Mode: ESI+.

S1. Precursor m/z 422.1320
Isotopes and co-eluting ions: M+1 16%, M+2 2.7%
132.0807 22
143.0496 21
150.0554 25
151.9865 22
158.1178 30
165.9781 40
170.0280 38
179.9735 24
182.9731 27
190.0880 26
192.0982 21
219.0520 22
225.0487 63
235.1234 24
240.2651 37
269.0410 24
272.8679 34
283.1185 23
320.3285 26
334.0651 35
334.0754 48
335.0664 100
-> Low-mass fragments fit 158.1178 C8H16NO2+, 132.0807 C9H10N+. Formula: undetermined. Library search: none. Retention time: 412 s. Energy setting: 15.

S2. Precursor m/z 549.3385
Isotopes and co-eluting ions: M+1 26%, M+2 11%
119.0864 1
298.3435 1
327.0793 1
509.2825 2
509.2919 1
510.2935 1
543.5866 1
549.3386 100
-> Best ion formula, uncertain: C26H54KO9+. This ion alone may not settle the call. Retention time: 86 s. Energy setting: 15.

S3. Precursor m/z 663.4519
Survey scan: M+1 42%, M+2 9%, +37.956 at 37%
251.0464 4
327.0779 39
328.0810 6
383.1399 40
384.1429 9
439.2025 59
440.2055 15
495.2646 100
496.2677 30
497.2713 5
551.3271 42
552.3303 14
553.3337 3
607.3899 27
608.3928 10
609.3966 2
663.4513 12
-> Composition C42H64O4P+; not identified further. This scan alone may not settle the call. Retention time: 73 s. Energy setting: 15.

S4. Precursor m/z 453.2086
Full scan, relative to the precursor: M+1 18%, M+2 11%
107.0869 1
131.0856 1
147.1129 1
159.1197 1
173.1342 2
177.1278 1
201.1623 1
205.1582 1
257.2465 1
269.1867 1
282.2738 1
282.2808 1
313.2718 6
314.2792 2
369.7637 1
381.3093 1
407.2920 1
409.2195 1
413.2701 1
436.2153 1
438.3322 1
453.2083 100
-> Low-mass fragments fit 147.1129 C6H15N2O2+, 131.0856 C10H11+. Formula: undetermined. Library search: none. Retention time: 135 s. Energy setting: 15.

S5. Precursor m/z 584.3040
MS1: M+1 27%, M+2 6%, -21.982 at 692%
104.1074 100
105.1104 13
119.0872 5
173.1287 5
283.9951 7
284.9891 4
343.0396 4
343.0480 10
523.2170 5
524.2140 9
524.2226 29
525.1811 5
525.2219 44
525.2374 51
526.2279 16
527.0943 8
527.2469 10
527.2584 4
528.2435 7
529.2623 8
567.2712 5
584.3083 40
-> Best ion formula, uncertain: C26H53KNNaO7P+. This ion alone may not settle the call. Retention time: 249 s. Energy setting: 15.
Peak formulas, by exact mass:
- m/z 104.1074 C5H14NO+
- m/z 525.2374 C23H44KNaO7P+ (C3H9N lost)
- m/z 584.3083 C26H53KNNaO7P+ precursor

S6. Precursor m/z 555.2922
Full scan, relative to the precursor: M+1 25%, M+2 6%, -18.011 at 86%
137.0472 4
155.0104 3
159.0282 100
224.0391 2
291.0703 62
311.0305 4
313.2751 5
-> Tentative formulas, best first: C26H44N4O7P+ 0.54. If right, neutral C26H43N4O7P, [M+H]+. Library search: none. Retention time: 387 s. Energy setting: 15.

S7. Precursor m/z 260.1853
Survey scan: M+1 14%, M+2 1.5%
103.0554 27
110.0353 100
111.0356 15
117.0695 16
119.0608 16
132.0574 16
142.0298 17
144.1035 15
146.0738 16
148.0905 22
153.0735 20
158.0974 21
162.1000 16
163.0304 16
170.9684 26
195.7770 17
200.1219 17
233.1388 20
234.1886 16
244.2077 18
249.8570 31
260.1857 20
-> Formula: undetermined. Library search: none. Retention time: 305 s. Energy setting: 15.

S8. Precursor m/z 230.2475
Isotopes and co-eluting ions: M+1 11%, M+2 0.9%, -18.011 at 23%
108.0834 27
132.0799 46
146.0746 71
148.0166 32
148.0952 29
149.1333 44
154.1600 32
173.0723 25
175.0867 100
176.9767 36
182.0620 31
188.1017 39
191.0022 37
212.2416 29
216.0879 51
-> Best ion formula, uncertain: C14H32NO+. Some main peaks are unassigned, so the spectrum may be mixed. Retention time: 17 s. Energy setting: 15.

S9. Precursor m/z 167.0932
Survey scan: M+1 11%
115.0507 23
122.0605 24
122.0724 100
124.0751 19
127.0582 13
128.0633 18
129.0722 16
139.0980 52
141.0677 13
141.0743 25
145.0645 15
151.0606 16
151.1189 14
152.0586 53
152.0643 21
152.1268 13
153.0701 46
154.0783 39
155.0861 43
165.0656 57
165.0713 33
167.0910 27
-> Losses from the precursor: CO to 139.0980, CH3NO to 122.0724. Low-mass fragments fit 139.0980 C6H11N4+, 122.0605 C7H8NO+. Formula: undetermined. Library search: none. Retention time: 164 s. Energy setting: 15.

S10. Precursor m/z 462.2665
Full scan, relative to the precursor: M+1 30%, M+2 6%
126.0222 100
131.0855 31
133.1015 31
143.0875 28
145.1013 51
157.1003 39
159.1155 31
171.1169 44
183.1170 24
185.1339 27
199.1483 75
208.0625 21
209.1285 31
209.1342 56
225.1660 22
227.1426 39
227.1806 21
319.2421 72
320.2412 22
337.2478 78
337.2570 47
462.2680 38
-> Best ion formula, uncertain: C26H40NO4S+. Retention time: 395 s. Energy setting: 15.
Peak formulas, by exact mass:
- m/z 126.0222 C2H8NO3S+
- m/z 131.0855 C10H11+
- m/z 133.1015 C10H13+
- m/z 145.1013 C11H13+
- m/z 171.1169 C13H15+
- m/z 183.1170 C14H15+
- m/z 185.1339 C14H17+
- m/z 199.1483 C15H19+
- m/z 227.1806 C17H23+
- m/z 319.2421 C24H31+
- m/z 320.2412 C20H34NS+
- m/z 337.2570 C21H37OS+
- m/z 462.2680 C26H40NO4S+ precursor

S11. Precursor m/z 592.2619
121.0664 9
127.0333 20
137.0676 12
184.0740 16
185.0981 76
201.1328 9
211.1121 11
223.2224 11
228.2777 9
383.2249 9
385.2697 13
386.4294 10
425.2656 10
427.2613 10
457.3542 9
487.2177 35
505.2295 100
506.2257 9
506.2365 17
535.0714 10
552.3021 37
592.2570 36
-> Best ion formula, uncertain: C28H44NNaO9P+. This ion alone may not settle the call. The spectrum may be mixed. Retention time: 294 s. Energy setting: 15.

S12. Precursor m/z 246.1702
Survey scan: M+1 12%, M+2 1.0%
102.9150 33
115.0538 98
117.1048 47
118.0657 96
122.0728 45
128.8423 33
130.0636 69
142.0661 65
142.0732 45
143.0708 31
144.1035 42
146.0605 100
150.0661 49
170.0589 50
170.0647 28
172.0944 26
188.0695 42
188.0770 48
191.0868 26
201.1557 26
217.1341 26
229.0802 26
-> Best ion formula, uncertain: C12H24NO4+. This scan alone may not settle the call. Some main peaks are unassigned, so the spectrum may be mixed. Retention time: 363 s. Energy setting: 15.

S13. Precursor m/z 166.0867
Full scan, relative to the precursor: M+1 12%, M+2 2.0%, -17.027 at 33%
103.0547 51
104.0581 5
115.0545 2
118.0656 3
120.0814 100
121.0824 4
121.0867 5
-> Likely Phenylalanine, NC(Cc1ccccc1)C(=O)O or a close isomer (C9H11NO2, [M+H]+). Likely class: Carboxylic acids and derivatives. Retention time: 399 s. Energy setting: 15.
Possible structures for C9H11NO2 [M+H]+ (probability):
- Phenylalanine, NC(Cc1ccccc1)C(=O)O, p=0.46
- something else, p=0.54
Peak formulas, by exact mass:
- m/z 103.0547 C8H7+ (CH5NO2 lost)
- m/z 120.0814 C8H10N+ (CH2O2 lost)

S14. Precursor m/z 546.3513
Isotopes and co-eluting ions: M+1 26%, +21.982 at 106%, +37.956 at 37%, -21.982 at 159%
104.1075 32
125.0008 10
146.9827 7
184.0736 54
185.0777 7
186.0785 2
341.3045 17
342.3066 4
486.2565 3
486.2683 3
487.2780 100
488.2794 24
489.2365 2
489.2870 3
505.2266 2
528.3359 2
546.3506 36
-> Composition C28H53NO7P+; not identified further. This scan alone may not settle the call. Retention time: 243 s. Energy setting: 15.

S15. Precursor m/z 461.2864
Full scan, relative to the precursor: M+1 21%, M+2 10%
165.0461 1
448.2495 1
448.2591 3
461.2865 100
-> Best ion formula, uncertain: C22H46KO7+. This ion alone may not settle the call. Retention time: 82 s. Energy setting: 15.

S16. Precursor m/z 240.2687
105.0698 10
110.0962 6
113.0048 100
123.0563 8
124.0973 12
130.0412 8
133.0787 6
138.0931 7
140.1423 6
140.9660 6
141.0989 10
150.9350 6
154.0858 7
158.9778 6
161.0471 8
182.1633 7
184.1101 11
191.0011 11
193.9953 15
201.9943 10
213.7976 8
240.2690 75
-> Formula: undetermined. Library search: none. The spectrum may be mixed. Retention time: 63 s. Energy setting: 15.

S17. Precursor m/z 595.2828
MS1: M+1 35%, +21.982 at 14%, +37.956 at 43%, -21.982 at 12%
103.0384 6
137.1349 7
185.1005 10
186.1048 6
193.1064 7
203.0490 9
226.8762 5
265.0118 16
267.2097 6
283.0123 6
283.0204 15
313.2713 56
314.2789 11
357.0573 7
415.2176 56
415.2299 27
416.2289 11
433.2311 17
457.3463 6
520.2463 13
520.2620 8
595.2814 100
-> Losses from the precursor: C6H10O5 to 433.2311. Formula: undetermined. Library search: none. Retention time: 345 s. Energy setting: 15.

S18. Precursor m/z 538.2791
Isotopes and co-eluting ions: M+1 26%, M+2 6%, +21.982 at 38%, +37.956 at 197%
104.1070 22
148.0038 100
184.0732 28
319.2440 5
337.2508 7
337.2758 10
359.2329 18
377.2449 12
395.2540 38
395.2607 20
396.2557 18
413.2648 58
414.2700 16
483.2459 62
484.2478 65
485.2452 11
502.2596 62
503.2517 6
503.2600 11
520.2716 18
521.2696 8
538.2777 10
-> Tentatively Taurocholic acid, CC(CCC(=O)NCCS(=O)(=O)O)C1CCC2C3C(O)CC4CC(O)CCC4(C)C3CC(O)C12C or a related isomer (C26H45NO7S, [M+Na]+). Likely class: Steroids and steroid derivatives. Retention time: 253 s. Energy setting: 15.
Peak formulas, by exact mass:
- m/z 104.1070 C5H14NO+
- m/z 184.0732 C10H11NNaO+
- m/z 337.2508 C22H34NaO+
- m/z 337.2758 C21H37O3+
- m/z 395.2607 C21H40NaO3S+
- m/z 520.2716 C26H43NNaO6S+ (H2O lost)
- m/z 538.2777 C26H45NNaO7S+ precursor

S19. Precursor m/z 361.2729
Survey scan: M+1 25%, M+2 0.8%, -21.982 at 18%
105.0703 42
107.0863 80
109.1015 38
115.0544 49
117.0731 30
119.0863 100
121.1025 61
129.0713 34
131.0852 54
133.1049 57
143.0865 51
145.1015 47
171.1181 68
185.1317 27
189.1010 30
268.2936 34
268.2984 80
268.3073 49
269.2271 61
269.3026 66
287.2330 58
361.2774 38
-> Composition C23H37O3+; not identified further. Retention time: 314 s. Energy setting: 15.

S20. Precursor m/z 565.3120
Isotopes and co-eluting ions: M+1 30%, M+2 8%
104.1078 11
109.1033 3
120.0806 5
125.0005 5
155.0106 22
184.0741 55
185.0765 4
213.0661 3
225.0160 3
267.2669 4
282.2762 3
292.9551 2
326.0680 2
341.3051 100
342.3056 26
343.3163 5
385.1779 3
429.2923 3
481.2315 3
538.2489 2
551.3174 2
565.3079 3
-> Low-mass fragments fit 120.0806 C8H10N+, 104.1078 C5H14NO+. Formula: undetermined. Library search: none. Retention time: 311 s. Energy setting: 15.

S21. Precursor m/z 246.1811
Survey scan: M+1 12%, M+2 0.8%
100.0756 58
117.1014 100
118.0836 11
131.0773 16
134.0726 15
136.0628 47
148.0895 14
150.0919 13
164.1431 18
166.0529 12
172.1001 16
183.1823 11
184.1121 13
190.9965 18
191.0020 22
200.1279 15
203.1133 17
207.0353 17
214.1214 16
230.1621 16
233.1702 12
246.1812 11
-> Low-mass fragments fit 164.1431 C11H18N+. Formula: undetermined. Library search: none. Retention time: 316 s. Energy setting: 15.

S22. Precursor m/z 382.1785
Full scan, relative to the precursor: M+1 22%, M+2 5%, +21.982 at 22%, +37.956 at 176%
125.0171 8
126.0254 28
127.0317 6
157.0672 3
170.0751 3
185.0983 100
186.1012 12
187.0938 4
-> Tentative formulas, best first: C18H28N3O4S+ 0.62. If right, neutral C18H27N3O4S, [M+H]+. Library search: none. Retention time: 409 s. Energy setting: 15.

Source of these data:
Mass spectrometer: Waters SYNAPT G2-S
